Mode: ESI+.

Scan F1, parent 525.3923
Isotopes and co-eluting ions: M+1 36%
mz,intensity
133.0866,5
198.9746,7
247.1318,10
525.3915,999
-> Tentative composition C32H54NaO4+. This ion alone may not settle the call. Elutes at 355 s. CE 30.

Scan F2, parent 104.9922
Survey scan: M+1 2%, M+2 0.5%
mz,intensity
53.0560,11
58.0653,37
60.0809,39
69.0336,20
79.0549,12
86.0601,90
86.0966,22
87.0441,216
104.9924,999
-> Unknown. Elutes at 357 s. CE 30.

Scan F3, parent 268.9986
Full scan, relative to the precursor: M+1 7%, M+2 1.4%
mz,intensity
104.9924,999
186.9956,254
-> Likely salt cluster ion: C6H9O6Na4+. Estimated probability 0.97. Elutes at 357 s. CE 30.

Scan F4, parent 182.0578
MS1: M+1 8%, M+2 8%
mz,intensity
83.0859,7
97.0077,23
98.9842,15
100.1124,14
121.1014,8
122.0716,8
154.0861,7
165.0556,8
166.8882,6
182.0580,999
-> Composition C7H13KNO2+; not identified further. This ion alone may not settle the call. Elutes at 357 s. CE 30.

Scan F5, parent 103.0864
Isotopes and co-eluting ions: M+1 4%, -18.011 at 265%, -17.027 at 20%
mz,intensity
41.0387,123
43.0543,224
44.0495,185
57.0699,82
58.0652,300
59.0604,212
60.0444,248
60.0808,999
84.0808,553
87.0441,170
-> C4H11N2O+; most likely C4H10N2O as [M+H]+. No structure assigned. Estimated probability 0.90. Elutes at 355 s. CE 30.
Assigned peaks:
  41.0387 = C3H5+ (loss of CH6N2O)
  43.0543 = C3H7+ (loss of CH4N2O)
  44.0495 = C2H6N+ (loss of C2H5NO)
  58.0652 = C3H8N+ (loss of CH3NO)
  59.0604 = C2H7N2+ (loss of C2H4O)
  60.0444 = C2H6NO+ (loss of C2H5N)
  60.0808 = C3H10N+ (loss of HNCO)

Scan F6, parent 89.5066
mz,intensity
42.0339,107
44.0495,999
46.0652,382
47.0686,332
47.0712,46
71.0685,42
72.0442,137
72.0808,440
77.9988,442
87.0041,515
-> No confident match or formula. Elutes at 357 s. CE 30.

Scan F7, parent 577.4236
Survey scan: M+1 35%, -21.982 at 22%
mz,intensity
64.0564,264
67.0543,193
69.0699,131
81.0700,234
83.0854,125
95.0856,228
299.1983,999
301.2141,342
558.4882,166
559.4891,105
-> Fragments with one fitting formula: 95.0856 C7H11+, 83.0854 C6H11+, 81.0700 C6H9+, 69.0699 C5H9+, 67.0543 C5H7+. Elutes at 354 s. CE 30.

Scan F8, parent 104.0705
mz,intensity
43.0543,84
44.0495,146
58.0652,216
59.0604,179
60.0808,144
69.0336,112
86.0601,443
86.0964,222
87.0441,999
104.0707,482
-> Likely gamma-Aminobutyric acid, NCCCC(=O)O (C4H9NO2, [M+H]+). Likely class: Carboxylic acids and derivatives. Estimated probability 0.80. The spectrum may be mixed. Elutes at 354 s. CE 30.
Assigned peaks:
  43.0543 = C3H7+ (loss of CH3NO2)
  44.0495 = C2H6N+ (loss of C2H4O2)
  58.0652 = C3H8N+ (loss of CH2O2)
  60.0808 = C3H10N+ (loss of CO2)
  69.0336 = C4H5O+ (loss of H2O + NH3)
  86.0601 = C4H8NO+ (loss of H2O)
  87.0441 = C4H7O2+ (loss of NH3)
  104.0707 = C4H10NO2+ (precursor)
Candidates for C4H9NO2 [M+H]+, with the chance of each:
  gamma-Aminobutyric acid, NCCCC(=O)O, p=0.80
  other, p=0.20

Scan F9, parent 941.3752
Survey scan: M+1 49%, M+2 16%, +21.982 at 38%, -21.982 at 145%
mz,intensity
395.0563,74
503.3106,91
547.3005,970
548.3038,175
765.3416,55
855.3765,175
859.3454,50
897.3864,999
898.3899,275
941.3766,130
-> Precursor loses CO2 to 897.3864, C3H2O3 to 855.3765. Elutes at 357 s. CE 30.

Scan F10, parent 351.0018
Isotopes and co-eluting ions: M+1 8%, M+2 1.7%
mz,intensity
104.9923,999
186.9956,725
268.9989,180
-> Likely salt cluster ion: C8H12O8Na5+. Estimated probability 0.97. Elutes at 358 s. CE 30.

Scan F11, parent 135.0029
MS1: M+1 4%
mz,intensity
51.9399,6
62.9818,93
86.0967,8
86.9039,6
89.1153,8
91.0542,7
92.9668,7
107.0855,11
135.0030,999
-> Unassigned. Elutes at 356 s. CE 30.

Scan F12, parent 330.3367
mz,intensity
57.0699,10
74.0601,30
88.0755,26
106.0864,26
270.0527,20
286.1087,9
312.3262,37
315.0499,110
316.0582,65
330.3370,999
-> Composition C20H44NO2+; not identified further. The spectrum may be mixed. Elutes at 355 s. CE 30.

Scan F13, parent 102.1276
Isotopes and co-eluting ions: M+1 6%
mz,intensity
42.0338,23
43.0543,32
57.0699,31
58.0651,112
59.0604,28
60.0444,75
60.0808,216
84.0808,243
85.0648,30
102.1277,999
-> Composition C6H16N+; not identified further. Likely class: Organonitrogen compounds. Estimated probability 1.00. Elutes at 355 s. CE 30.
Assigned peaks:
  43.0543 = C3H7+ (loss of C3H9N)
  57.0699 = C4H9+ (loss of C2H7N)
  58.0651 = C3H8N+ (loss of C3H8)
  60.0808 = C3H10N+ (loss of C3H6)
  102.1277 = C6H16N+ (precursor)

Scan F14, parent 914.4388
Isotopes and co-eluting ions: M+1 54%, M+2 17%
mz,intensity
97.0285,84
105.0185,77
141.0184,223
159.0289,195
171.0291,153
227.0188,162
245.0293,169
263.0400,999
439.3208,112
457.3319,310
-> C44H68NO19+; most likely C44H64O19 as [M+NH4]+. No structure assigned. Estimated probability 0.86. Elutes at 354 s. CE 30.
Assigned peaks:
  97.0285 = C5H5O2+
  105.0185 = C3H5O4+
  141.0184 = C6H5O4+
  159.0289 = C6H7O5+
  171.0291 = C7H7O5+
  227.0188 = C9H7O7+
  245.0293 = C9H9O8+
  263.0400 = C9H11O9+
  439.3208 = C29H43O3+
  457.3319 = C29H45O4+

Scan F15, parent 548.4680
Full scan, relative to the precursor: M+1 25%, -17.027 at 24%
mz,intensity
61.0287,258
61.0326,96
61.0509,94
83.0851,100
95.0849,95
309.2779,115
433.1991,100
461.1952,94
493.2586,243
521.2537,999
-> Fragments with one fitting formula: 83.0851 C6H11+, 61.0287 C2H5O2+. Elutes at 354 s. CE 30.

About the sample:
Sample origin: Medicago sativa (alfalfa silage)
MS platform: Thermo Orbitrap Exploris 120
Material: alfalfa silage
Method: positive mode
Treatment: no inoculation (water spray control)
This injection: sample source: CK Silage; factor: No inoculation
Title: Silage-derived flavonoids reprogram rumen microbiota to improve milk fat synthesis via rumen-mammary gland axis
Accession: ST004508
